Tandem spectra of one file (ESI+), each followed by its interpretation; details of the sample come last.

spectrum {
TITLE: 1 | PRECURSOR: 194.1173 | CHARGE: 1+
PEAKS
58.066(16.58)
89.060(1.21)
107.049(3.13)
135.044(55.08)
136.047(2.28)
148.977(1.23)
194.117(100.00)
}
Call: C11H16NO2+; most likely C11H16NO2 as [M]+. No structure assigned. Observed at 398 s.
Chance of each structure for C11H16NO2 [M]+: 0.56 (4-carboxyphenyl)methyl-trimethylazanium, C[N+](C)(C)Cc1ccc(C(=O)O)cc1 | 0.06 (3-carboxyphenyl)methyl-trimethylazanium, C[N+](C)(C)Cc1cccc(C(=O)O)c1 | 0.38 none of these
Annotated peaks: 58.066 C3H8N+ | 107.049 C7H7O+ (loss of C4H9NO) | 135.044 C8H7O2+ (loss of C3H9N) | 194.117 C11H16NO2+ (precursor)

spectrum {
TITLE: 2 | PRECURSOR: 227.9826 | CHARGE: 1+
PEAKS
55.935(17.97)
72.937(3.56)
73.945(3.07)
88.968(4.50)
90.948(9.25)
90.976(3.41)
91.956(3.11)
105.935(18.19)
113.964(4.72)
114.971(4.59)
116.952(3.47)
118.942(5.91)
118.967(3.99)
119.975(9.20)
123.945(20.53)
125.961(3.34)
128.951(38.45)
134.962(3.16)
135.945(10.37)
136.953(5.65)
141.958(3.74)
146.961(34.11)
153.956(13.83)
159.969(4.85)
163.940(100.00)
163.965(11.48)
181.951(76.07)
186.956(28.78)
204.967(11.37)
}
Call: Likely inorganic or metal-containing ion. Observed at 400 s.

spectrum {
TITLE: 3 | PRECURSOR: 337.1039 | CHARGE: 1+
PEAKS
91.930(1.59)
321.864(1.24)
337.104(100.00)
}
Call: The ion is C18H18NaO5+. Another ion of the same compound would help confirm this. Observed at 398 s.

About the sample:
Organism or sample type: Homo sapiens
Mass spectrometer: Q Exactive
Sample metadata: material: serum (NIST SRM 1950); method: Kinetex 1.3 um C18; dose: dilution factor 125; extract: 80% ethanol
Title: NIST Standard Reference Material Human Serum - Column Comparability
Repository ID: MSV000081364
